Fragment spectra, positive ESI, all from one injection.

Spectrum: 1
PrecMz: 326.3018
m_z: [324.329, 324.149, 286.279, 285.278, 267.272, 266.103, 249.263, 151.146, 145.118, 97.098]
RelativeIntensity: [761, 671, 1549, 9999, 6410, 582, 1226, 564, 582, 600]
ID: Ion formula probably C20H40NO2+. (p = 0.86). RT = 8.1 min.
Peak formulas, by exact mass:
285.278 = C18H37O2+

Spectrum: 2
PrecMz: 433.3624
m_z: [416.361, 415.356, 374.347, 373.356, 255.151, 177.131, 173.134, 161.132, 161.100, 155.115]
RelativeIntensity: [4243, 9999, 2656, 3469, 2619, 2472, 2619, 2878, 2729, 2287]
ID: Mass differences fit H2O to 415.356. No formula scored well. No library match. RT = 8.1 min

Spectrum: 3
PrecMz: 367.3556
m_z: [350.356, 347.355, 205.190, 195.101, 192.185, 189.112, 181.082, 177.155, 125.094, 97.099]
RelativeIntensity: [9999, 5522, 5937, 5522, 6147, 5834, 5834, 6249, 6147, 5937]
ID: Ion formula probably C24H47O2+. Some main peaks are unassigned, so the spectrum may be mixed. RT = 8.1 min

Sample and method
Sample origin: Staphylococcus aureus
Acquired on: maXis
Preparation in this study: Mouse samples and SA113 culture extracts (EtOAc/CHCl3 or MeOH) analysed by LC-MS on a maXis qTOF instrument.
Sample: strain: SA113; extract: methanol
Study: Staphylococcus aureus SA113 - Mice atopic dermatitis experiments
